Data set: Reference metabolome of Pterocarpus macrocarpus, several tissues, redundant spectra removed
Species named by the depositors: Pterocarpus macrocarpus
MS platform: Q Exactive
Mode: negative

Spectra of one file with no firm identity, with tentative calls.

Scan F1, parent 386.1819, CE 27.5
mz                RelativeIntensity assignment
329.345           4
312.227           5
232.981           4
117.915           4
66.011            4
61.988            100
59.014            4                 C2H3O2-
Call: Ion formula probably C18H28NO8-. Estimated probability 0.83.

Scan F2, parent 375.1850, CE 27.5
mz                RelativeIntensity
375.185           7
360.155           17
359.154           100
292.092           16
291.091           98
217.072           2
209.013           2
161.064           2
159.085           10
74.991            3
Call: Ranked ion formulas (unconfirmed): C18H31O6S-, score 0.25. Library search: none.

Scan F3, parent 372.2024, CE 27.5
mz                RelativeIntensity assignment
179.035           32                C9H7O4-
116.131           23
66.031            23
61.988            100
61.090            29
59.014            45                C2H3O2-
Call: Ion formula probably C18H30NO7-. Estimated probability 0.66.

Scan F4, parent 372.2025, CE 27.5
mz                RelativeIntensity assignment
356.120           44
234.214           44
141.054           44
61.988            100
59.014            54                C2H3O2-
Call: Ion formula probably C18H30NO7-. Estimated probability 0.54.

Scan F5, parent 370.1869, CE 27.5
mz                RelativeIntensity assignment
352.802           38
229.110           39
135.925           33
135.045           50                C8H7O2-
111.921           40
75.009            38                C2H3O3-
63.003            31
61.988            35
59.014            100               C2H3O2-
Call: Ion formula probably C18H28NO7-. Estimated probability 0.51.

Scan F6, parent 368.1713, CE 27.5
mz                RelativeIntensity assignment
301.908           37
155.084           32
61.988            100
59.014            98                C2H3O2-
Call: Ion formula probably C18H26NO7-. Estimated probability 0.83.

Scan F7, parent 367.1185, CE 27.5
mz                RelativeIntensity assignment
367.119           100               C21H19O6- precursor
353.098           6
352.095           43
310.044           8
309.040           68                C17H9O6- (C4H10 lost)
297.077           7                 C17H13O5- (C4H6O lost)
297.041           7                 C16H9O6- (C5H10 lost)
282.053           15                C16H10O5-•
281.046           5                 C16H9O5- (C5H10O lost)
253.050           5
225.056           3                 C14H9O3-
201.019           4
200.011           4
188.011           8
Call: Tentatively Icaritin, COc1ccc(-c2oc3c(CC=C(C)C)c(O)cc(O)c3c(=O)c2O)cc1 or a related isomer (C21H20O6, [M-H]-). Estimated probability 0.57.

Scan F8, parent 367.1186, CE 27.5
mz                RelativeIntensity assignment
367.118           100               C21H19O6- precursor
353.099           7
352.095           52
337.072           4                 C19H13O6- (C2H6 lost)
310.045           9
309.040           81                C17H9O6- (C4H10 lost)
298.044           4
297.040           33                C16H9O6- (C5H10 lost)
293.212           16
269.045           5
201.020           7
175.003           4
149.061           28                C9H9O2-
133.029           6                 C8H5O2-
Call: Tentatively Icaritin, COc1ccc(-c2oc3c(CC=C(C)C)c(O)cc(O)c3c(=O)c2O)cc1 or a related isomer (C21H20O6, [M-H]-). Estimated probability 0.58.

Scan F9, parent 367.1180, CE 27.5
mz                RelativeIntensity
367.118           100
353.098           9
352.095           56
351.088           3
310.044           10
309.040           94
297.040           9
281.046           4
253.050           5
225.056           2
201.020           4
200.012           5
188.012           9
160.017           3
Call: Ion formula C21H19O6-; adduct and structure open.

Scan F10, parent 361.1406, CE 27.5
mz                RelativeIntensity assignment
361.141           26                C18H21N2O6- precursor
343.130           100
331.130           24
329.114           19
311.104           46                C17H15N2O4- (CH6O2 lost)
267.114           31                C16H15N2O2- (C2H6O4 lost)
221.069           22
221.033           17                C10H7NO5-•
193.038           17                C9H7NO4-•
189.043           76                C10H7NO3-•
161.048           27                C9H7NO2-•
160.040           54                C9H6NO2-
145.053           18                C9H7NO-•
122.061           17                C7H8NO-
Call: Ion formula C18H21N2O6-; adduct and structure open. Estimated probability 0.93.

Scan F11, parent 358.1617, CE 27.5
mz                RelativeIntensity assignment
358.161           42                C15H24N3O7- precursor
314.137           38                C13H20N3O6- (C2H4O lost)
313.140           21
271.097           13                C14H13N3O3-•
269.114           72                C12H17N2O5- (C3H7NO2 lost)
226.080           11
207.114           18                C11H15N2O2-
194.082           19                C10H12NO3-
161.061           13                C10H9O2-
135.045           23                C8H7O2-
118.051           14                C4H8NO3-
98.025            81                C4H4NO2-
74.025            100               C2H4NO2-
59.014            23                C2H3O2-
Call: Likely formula C15H25N3O7 ([M-H]-, ion C15H24N3O7-). Estimated probability 0.71.

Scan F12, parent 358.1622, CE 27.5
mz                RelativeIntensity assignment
358.162           39                C15H24N3O7- precursor
314.137           32                C13H20N3O6- (C2H4O lost)
313.140           21                C14H21N2O6- (CH3NO lost)
269.114           73                C12H17N2O5- (C3H7NO2 lost)
226.080           18
207.114           13                C11H15N2O2-
194.082           21                C10H12NO3-
179.035           12                C9H7O4-
135.045           36                C8H7O2-
118.051           12                C4H8NO3-
98.025            89                C4H4NO2-
74.025            100               C2H4NO2-
71.014            12                C3H3O2-
59.014            37                C2H3O2-
Call: Ion formula probably C15H24N3O7-. Estimated probability 0.79.

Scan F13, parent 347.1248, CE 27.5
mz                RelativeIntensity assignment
347.124           31                C17H19N2O6- precursor
329.114           25
304.139           13
303.135           99                C16H19N2O4- (CO2 lost)
285.125           100               C16H17N2O3- (CH2O3 lost)
273.124           18                C15H17N2O3- (C2H2O3 lost)
267.114           14                C16H15N2O2- (CH4O4 lost)
162.056           47                C9H8NO2-
150.056           13                C8H8NO2-
144.045           41                C9H6NO-
135.045           12                C8H7O2-
122.061           54                C7H8NO-
110.061           63                C6H8NO-
59.014            54                C2H3O2-
Call: Ion formula probably C17H19N2O6-. Estimated probability 0.81.

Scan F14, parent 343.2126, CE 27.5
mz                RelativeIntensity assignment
343.211           3                 C18H31O6- precursor
210.121           7
209.118           100               C12H17O3-
197.118           2
185.119           2
165.129           6                 C11H17O-
163.113           10                C11H15O-
95.050            2
84.022            3
83.050            11                C5H7O-
81.035            4
80.027            4
Call: Tentatively delta14-10-PhytoF, CCC(O)C=CC1OC(C(O)CCCCCCCC(=O)O)CC1O or a related isomer (C18H32O6, [M-H]-). Class: Fatty Acyls. Estimated probability 0.61.
Candidates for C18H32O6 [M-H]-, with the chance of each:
- 36% delta14-10-PhytoF, CCC(O)C=CC1OC(C(O)CCCCCCCC(=O)O)CC1O
- 6% FA 18:2+4O, CCC(O)C1CC(O)C(C=CC(O)CCCCCCCC(=O)O)O1
- 5% delta10-13-PhytoF, CCC1OC(C(O)C=CC(O)CCCCCCCC(=O)O)CC1O
- 4% delta14-9-PhytoF, CCC(O)C=CC(O)C1CC(O)C(CCCCCCCC(=O)O)O1
- 49% not listed

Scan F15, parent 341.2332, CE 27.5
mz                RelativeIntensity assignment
341.233           100               C19H33O5- precursor
291.197           3                 C18H27O3- (CH6O2 lost)
243.160           10
226.153           2
225.149           22                C13H21O3-
211.134           4                 C12H19O3-
193.123           16                C12H17O2-
171.103           12                C9H15O3-
137.097           2                 C9H13O-
97.066            12                C6H9O-
84.022            4
83.050            2                 C5H7O-
69.035            2                 C4H5O-
59.014            2                 C2H3O2-
Call: A weak lead: FA 18:2;O3 methyl ester, C19H34O5, [M-H]-. Estimated probability 0.57.

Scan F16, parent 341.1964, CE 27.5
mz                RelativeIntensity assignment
305.211           11
207.102           40                C12H15O3-
199.099           11                C10H15O4-
179.056           16                C6H11O6-
171.103           12                C9H15O3-
163.113           32                C11H15O-
119.035           19                C4H7O4-
113.024           18                C5H5O3-
109.066           28                C7H9O-
101.024           29                C4H5O3-
97.065            15                C6H9O-
89.024            64                C3H5O3-
71.014            100               C3H3O2-
59.014            80                C2H3O2-
Call: Likely formula C18H30O6 ([M-H]-, ion C18H29O6-). Estimated probability 0.81.

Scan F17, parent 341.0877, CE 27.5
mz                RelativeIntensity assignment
341.086           4                 C15H17O9- precursor
195.051           2
180.038           5
179.035           85                C9H7O4-
136.049           5
135.045           100               C8H7O2-
134.037           4
89.025            2
71.014            2
59.014            2
Call: Likely Caffeic acid 3-glucoside, O=C(O)C=Cc1ccc(O)c(OC2OC(CO)C(O)C(O)C2O)c1 or a close isomer (C15H18O9, [M-H]-). Class: Organooxygen compounds. Estimated probability 0.87.
Candidates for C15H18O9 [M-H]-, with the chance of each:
- 10% Glucocaffeic acid, O=C(O)C=Cc1ccc(OC2OC(CO)C(O)C(O)C2O)c(O)c1
- 10% Caffeic acid hexoside, O=C(C=Cc1ccc(O)c(O)c1)OC1OC(CO)C(O)C(O)C1O
- 6% Caffeic acid 3-glucoside, O=C(O)C=Cc1ccc(O)c(OC2OC(CO)C(O)C(O)C2O)c1
- 74% not listed

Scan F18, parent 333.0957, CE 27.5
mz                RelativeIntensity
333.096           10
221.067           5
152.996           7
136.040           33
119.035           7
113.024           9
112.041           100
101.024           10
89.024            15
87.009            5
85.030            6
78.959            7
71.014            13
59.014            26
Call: Low-mass fragments fit 136.040 C7H6NO2-, 119.035 C4H7O4-, 113.024 C5H5O3-, 112.041 C5H6NO2-, 101.024 C4H5O3-, 89.024 C3H5O3-, 87.009 C3H3O3-, 85.030 C4H5O2-, 71.014 C3H3O2-, 59.014 C2H3O2-. Formula: undetermined. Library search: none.

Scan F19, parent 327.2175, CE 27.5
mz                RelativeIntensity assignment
327.217           100               C18H31O5- precursor
211.134           16                C12H19O3-
197.117           20
181.123           20                C11H17O2-
171.102           22
165.128           18                C11H17O-
151.113           17                C10H15O-
137.097           16                C9H13O-
129.056           27                C6H9O3-
97.066            16                C6H9O-
83.050            27                C5H7O-
61.988            17
59.014            45                C2H3O2-
57.034            28                C3H5O-
Call: Ion formula probably C18H31O5-. Estimated probability 0.79.

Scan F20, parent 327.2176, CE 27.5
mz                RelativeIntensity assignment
327.218           100               C18H31O5- precursor
309.206           5
291.196           3
211.135           5                 C12H19O3-
201.113           4                 C10H17O4-
199.133           9
198.122           3
197.118           54                C11H17O3-
181.123           2                 C11H17O2-
171.103           16                C9H15O3-
169.124           7                 C10H17O2-
137.097           3                 C9H13O-
111.082           12                C7H11O-
59.014            4                 C2H3O2-
Call: Likely formula C18H32O5 ([M-H]-, ion C18H31O5-). Class: Fatty Acyls. Estimated probability 0.98.

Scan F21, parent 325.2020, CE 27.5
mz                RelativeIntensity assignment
325.202           100               C18H29O5- precursor
289.180           9
237.150           7                 C14H21O3- (C4H8O2 lost)
223.134           8                 C13H19O3-
211.134           37                C12H19O3-
209.118           7                 C12H17O3-
197.118           71                C11H17O3-
171.103           8                 C9H15O3-
109.066           33                C7H9O-
97.066            7                 C6H9O-
97.029            9                 C5H5O2-
71.050            10                C4H7O-
59.014            12                C2H3O2-
57.034            9                 C3H5O-
Call: A weak lead: FA 18:3;O3, C18H30O5, [M-H]-. Estimated probability 0.67.

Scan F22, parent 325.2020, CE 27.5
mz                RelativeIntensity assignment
325.203           24                C18H29O5- precursor
307.192           12                C18H27O4- (H2O lost)
289.180           9
229.144           13                C12H21O4- (C6H8O lost)
227.129           100               C12H19O4- (C6H10O lost)
209.118           10                C12H17O3-
201.113           21
199.134           25                C11H19O3-
197.118           16                C11H17O3-
193.051           11
185.118           18                C10H17O3-
171.103           34                C9H15O3-
125.097           9                 C8H13O-
111.082           12                C7H11O-
Call: A weak lead: FA 18:3;O3, C18H30O5, [M-H]-. Estimated probability 0.59.

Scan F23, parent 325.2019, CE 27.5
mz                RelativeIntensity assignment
307.192           68                C18H27O4- (H2O lost)
209.118           82                C12H17O3-
197.118           21                C11H17O3-
193.051           100
183.012           30
181.123           26                C11H17O2-
171.102           20                C9H15O3-
165.128           23                C11H17O-
151.113           46                C10H15O-
134.038           69                C8H6O2-•
97.066            32                C6H9O-
83.050            22                C5H7O-
71.014            22                C3H3O2-
59.014            54                C2H3O2-
Call: Likely formula C18H30O5 ([M-H]-, ion C18H29O5-). Estimated probability 0.91.

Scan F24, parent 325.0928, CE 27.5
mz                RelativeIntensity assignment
325.093           5                 C15H17O8- precursor
265.072           2
193.051           4                 C10H9O4-
187.040           4
163.040           8                 C9H7O3-
146.033           5
145.030           100               C9H5O2-
134.037           2
119.050           6                 C8H7O-
117.035           20                C8H5O-
89.024            2
71.014            3
59.014            6                 C2H3O2-
Call: Tentatively O=C(C=Cc1ccc(O)cc1)OC1C(O)OC(CO)C(O)C1O or a related isomer (C15H18O8, [M-H]-). Class: Cinnamic acids and derivatives. Estimated probability 0.52.
Candidates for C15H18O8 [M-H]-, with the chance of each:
- 22% O=C(C=Cc1ccc(O)cc1)OC1C(O)OC(CO)C(O)C1O
- 3% O=C(C=Cc1ccc(O)cc1)OC1C(CO)OC(O)C(O)C1O
- 75% not listed

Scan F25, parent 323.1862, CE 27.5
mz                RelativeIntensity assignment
323.186           56                C18H27O5- precursor
305.176           63
287.165           48
265.145           22                C15H21O4- (C3H6O lost)
237.150           100               C14H21O3- (C4H6O2 lost)
209.118           93                C12H17O3-
185.118           19                C10H17O3-
135.082           25                C9H11O-
125.097           29                C8H13O-
113.061           56                C6H9O2-
95.050            77                C6H7O-
83.050            27                C5H7O-
71.050            34                C4H7O-
57.035            28                C3H5O-
Call: A weak lead: FA 18:4;O3, C18H28O5, [M-H]-. Estimated probability 0.50.

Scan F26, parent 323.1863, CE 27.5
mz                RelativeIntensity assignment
323.187           22                C18H27O5- precursor
306.214           11
305.212           100
305.176           80                C18H25O4- (H2O lost)
287.165           35                C18H23O3- (2 H2O lost)
249.150           15                C15H21O3- (C3H6O2 lost)
237.150           74                C14H21O3- (C4H6O2 lost)
221.118           14                C13H17O3-
189.128           13                C13H17O-
109.066           16                C7H9O-
95.050            21                C6H7O-
71.050            31                C4H7O-
59.014            36                C2H3O2-
57.034            17                C3H5O-
Call: Ion formula C18H27O5-; adduct and structure open. Estimated probability 1.00.

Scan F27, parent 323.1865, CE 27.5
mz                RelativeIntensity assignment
323.186           30                C18H27O5- precursor
305.176           83                C18H25O4- (H2O lost)
287.165           100               C18H23O3- (2 H2O lost)
265.144           20
243.176           31                C17H23O- (CH4O4 lost)
223.134           41                C13H19O3-
171.103           54                C9H15O3-
151.077           45                C9H11O2-
135.082           38                C9H11O-
133.066           57                C9H9O-
125.097           15                C8H13O-
122.037           31                C7H6O2-•
109.066           22                C7H9O-
95.050            41                C6H7O-
Call: A weak lead: FA 18:4;O3, C18H28O5, [M-H]-. Estimated probability 0.52.

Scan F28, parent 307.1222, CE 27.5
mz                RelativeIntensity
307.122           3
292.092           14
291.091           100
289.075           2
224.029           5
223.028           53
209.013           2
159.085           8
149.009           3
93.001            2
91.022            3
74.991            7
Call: Ranked ion formulas (unconfirmed): C13H23O6S-, score 0.83; C16H20ClN2O2-, score 0.13. Top candidate: [M-H]- of C13H24O6S. If C13H23O6S-: main product ions: 291.091 C12H19O6S-, 223.028 C7H11O6S-, 159.085 C8H15OS-, 74.991 C2H3OS-. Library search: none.

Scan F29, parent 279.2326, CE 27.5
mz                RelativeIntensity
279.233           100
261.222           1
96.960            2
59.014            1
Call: Ion formula C18H31O2-; adduct and structure open.
